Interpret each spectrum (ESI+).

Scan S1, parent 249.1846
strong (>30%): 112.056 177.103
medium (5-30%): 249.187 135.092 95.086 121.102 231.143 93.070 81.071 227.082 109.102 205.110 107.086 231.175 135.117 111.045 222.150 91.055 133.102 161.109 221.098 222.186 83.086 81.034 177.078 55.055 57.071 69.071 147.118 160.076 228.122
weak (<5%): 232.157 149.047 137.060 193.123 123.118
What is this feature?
Ion formula probably C16H25O2+. A better scan would help confirm this. Observed at 13.1 min.

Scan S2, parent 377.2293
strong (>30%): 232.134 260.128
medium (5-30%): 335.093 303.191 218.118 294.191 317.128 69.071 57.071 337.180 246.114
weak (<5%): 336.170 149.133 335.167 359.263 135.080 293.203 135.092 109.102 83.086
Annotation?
Ion formula probably C20H34NaO5+. Another ion of the same compound would help confirm this. Observed at 13.1 min.

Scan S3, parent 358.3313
strong (>30%): 358.333 [precursor] 87.045 [C4H7O2+] 298.312 [C19H40NO+]
medium (5-30%): 95.086 [C7H11+] 109.102 [C8H13+] 302.188 248.173 135.118 [C10H15+] 81.071 [C6H9+] 199.046 255.109 262.188 121.102 [C9H13+] 216.184 149.133 [C11H17+] 276.204 272.296 [C17H38NO+] 237.098 161.133 [C12H17+] 150.136 222.159 202.167 162.136 136.121 57.071 [C4H9+]
weak (<5%): 147.117 [C11H15+] 107.086 [C8H11+] 299.315 163.149 [C12H19+] 164.152 215.180 175.149 [C13H19+] 183.051 83.086 [C6H11+] 340.274 221.104
Identity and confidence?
Ion formula probably C21H44NO3+. Observed at 13.1 min.

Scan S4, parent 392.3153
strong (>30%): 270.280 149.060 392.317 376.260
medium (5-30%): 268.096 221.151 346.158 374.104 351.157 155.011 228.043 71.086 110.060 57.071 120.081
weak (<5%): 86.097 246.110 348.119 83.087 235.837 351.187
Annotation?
By mass alone: 120.081 C8H10N+, 71.086 C5H11+, 57.071 C4H9+. Observed at 13.1 min.

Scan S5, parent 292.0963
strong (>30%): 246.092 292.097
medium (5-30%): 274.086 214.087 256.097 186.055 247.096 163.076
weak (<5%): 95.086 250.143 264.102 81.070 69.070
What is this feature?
Formula candidates: C18H14NO3+ (score 0.69, explains 71%); C10H18N3O5S+ (score 0.26, explains 75%). Top candidate: [M+H]+ of C18H13NO3. Assuming C18H14NO3+: fragments: 246.092 C17H12NO+, 186.055 C11H8NO2+. Losses from the precursor: H2O to 274.086, CH2O2 to 246.092. Observed at 13.1 min.

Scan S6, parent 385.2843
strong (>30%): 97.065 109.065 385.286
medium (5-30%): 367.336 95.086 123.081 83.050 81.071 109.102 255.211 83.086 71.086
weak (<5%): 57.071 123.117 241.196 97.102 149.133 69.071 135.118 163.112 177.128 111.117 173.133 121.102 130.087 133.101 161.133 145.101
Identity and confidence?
By mass alone: 123.081 C8H11O+, 109.102 C8H13+, 109.065 C7H9O+, 97.065 C6H9O+, 95.086 C7H11+, 83.086 C6H11+, 83.050 C5H7O+, 81.071 C6H9+, 71.086 C5H11+. Observed at 13.1 min.

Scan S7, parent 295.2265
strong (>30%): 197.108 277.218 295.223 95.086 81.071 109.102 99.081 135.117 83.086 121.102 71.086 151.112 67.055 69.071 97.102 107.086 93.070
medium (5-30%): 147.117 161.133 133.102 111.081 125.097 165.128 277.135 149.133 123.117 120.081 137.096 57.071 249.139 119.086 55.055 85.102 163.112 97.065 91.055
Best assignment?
Losses from the precursor: H2O to 277.218. By mass alone: 165.128 C11H17O+, 163.112 C11H15O+, 161.133 C12H17+, 151.112 C10H15O+, 149.133 C11H17+, 147.117 C11H15+, 135.117 C10H15+, 133.102 C10H13+, 125.097 C8H13O+, 123.117 C9H15+, 121.102 C9H13+, 119.086 C9H11+, 111.081 C7H11O+, 109.102 C8H13+, 107.086 C8H11+, 99.081 C6H11O+, 97.102 C7H13+, 97.065 C6H9O+, 95.086 C7H11+, 93.070 C7H9+, 91.055 C7H7+, 85.102 C6H13+, 83.086 C6H11+, 81.071 C6H9+, 71.086 C5H11+, 69.071 C5H9+, 67.055 C5H7+, 57.071 C4H9+, 55.055 C4H7+. Observed at 13.1 min.

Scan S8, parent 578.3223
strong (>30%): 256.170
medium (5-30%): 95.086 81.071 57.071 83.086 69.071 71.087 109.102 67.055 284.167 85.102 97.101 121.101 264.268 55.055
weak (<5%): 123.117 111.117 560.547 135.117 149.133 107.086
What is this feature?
Formula candidates: C31H49NO7P+ (score 0.15, explains 88%); C33H44N3O6+ (score 0.10, explains 88%). By mass alone: 121.101 C9H13+, 109.102 C8H13+, 97.101 C7H13+, 95.086 C7H11+, 85.102 C6H13+, 83.086 C6H11+, 81.071 C6H9+, 69.071 C5H9+, 67.055 C5H7+, 57.071 C4H9+, 55.055 C4H7+. Observed at 13.1 min.

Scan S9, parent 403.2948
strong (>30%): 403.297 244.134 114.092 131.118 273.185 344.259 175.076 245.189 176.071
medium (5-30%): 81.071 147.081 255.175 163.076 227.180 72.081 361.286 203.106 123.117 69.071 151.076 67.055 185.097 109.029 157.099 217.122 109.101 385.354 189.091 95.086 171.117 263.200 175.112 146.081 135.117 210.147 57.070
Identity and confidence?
Formula candidates: C24H39N2O3+ (score 0.52, explains 81%). Top candidate: [M+H]+ of C24H38N2O3. Assuming C24H39N2O3+: assigned ions: 361.286 C22H37N2O2+, 344.259 C22H34NO2+, 255.175 C18H23O+, 244.134 C15H18NO2+, 227.180 C17H23+, 185.097 C13H13O+, 176.071 C10H10NO2+, 175.112 C12H15O+, 175.076 C11H11O2+, 171.117 C13H15+, 163.076 C10H11O2+, 151.076 C9H11O2+, 147.081 C10H11O+, 135.117 C10H15+, 131.118 C6H15N2O+, 123.117 C9H15+, 114.092 C6H12NO+, 109.101 C8H13+, 109.029 C6H5O2+, 95.086 C7H11+, 81.071 C6H9+, 72.081 C4H10N+, 69.071 C5H9+, 67.055 C5H7+, 57.070 C4H9+. Losses from the precursor: C2H2O to 361.286. Observed at 13.1 min.

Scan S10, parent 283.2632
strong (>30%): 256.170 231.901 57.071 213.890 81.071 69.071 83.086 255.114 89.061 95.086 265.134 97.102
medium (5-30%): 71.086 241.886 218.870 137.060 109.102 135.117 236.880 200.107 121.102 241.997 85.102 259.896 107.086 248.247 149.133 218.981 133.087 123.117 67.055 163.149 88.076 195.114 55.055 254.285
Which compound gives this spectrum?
Ion formula C18H35O2+; adduct and structure open. Observed at 13.1 min.

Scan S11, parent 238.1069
strong (>30%): 238.106 [precursor] 142.050 [C6H8NO3+] 197.130 220.097 [C12H14NO3+] 220.061 192.102 192.066 [C10H10NO3+] 178.087 [C10H12NO2+]
medium (5-30%): 72.081 [C4H10N+] 178.106 164.071 [C9H10NO2+] 114.055 [C5H8NO2+] 210.074 57.071 [C4H9+] 156.051 173.977 215.938 214.941 114.091 [C6H12NO+] 202.087 [C12H12NO2+] 174.091 89.060 [C4H9O2+] 177.104 186.110 192.049 81.034 [C5H5O+] 84.045 [C4H6NO+] 71.086 [C5H11+] 220.134 196.097 [C10H14NO3+] 174.061 112.077 [C6H10NO+] 211.077 146.061 [C9H8NO+] 136.076 [C8H10NO+] 86.061 [C4H8NO+]
What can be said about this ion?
Ion formula probably C12H16NO4+. Observed at 13.1 min.

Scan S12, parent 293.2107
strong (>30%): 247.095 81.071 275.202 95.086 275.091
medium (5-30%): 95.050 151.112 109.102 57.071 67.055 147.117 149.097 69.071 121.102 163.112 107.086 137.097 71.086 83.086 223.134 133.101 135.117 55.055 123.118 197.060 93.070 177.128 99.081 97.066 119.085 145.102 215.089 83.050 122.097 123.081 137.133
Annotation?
Losses from the precursor: H2O to 275.202. By mass alone: 149.097 C10H13O+, 145.102 C11H13+, 137.133 C10H17+, 137.097 C9H13O+, 135.117 C10H15+, 133.101 C10H13+, 123.118 C9H15+, 123.081 C8H11O+, 121.102 C9H13+, 119.085 C9H11+, 109.102 C8H13+, 107.086 C8H11+, 99.081 C6H11O+, 97.066 C6H9O+, 95.086 C7H11+, 95.050 C6H7O+, 93.070 C7H9+, 83.086 C6H11+, 83.050 C5H7O+, 81.071 C6H9+, 71.086 C5H11+, 69.071 C5H9+, 67.055 C5H7+, 57.071 C4H9+, 55.055 C4H7+. Observed at 13.1 min.

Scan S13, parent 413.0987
strong (>30%): 97.065 [C6H9O+] 109.065 [C7H9O+]
medium (5-30%): 294.050 [C12H15KO6+•] 83.086 [C6H11+] 413.100 [precursor] 57.071 [C4H9+] 95.086 [C7H11+] 81.071 [C6H9+] 395.370 367.246 69.071 [C5H9+] 214.024 266.137 83.050 [C5H7O+] 97.102 [C7H13+] 111.045 [C6H7O2+] 71.086 [C5H11+] 109.102 [C8H13+] 123.081 [C8H11O+] 367.199 256.133 372.174 135.117 [C10H15+] 149.133 [C11H17+] 177.127 [C12H17O+] 111.118 [C8H15+] 241.196 123.117 [C9H15+] 222.149 163.112 [C11H15O+]
weak (<5%): 227.181 255.210 85.102 [C6H13+] 98.069 110.069 119.086 [C9H11+]
What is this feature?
Ion formula probably C20H22KO7+. Observed at 13.1 min.

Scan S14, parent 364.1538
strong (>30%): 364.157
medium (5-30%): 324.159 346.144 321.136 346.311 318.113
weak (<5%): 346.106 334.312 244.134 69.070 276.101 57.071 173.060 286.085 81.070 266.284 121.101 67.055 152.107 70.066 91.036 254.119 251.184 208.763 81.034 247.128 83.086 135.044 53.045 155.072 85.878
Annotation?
Formula candidates: C14H26N3O6S+ (score 0.21, explains 64%). Losses from the precursor: H2O to 346.144, C2H6O to 318.113. By mass alone: 83.086 C6H11+, 81.070 C6H9+, 81.034 C5H5O+, 70.066 C4H8N+, 69.070 C5H9+, 67.055 C5H7+, 57.071 C4H9+. Observed at 13.1 min.

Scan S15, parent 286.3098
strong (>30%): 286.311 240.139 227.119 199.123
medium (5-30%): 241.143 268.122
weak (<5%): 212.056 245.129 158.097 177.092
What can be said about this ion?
Ion formula probably C18H40NO+. A better scan would help confirm this. Some main peaks are unassigned, so the spectrum may be mixed. Observed at 13.1 min.

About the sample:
Source given for the study: cereal vinegar sediment (food)
Instrument: Q Exactive HF-X
Study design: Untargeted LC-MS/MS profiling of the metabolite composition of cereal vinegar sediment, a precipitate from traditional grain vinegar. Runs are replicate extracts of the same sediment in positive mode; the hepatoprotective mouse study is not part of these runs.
Sample: material: cereal vinegar sediment; extract: 80% methanol; method: positive mode, HSS T3, Q Exactive HF-X
Title: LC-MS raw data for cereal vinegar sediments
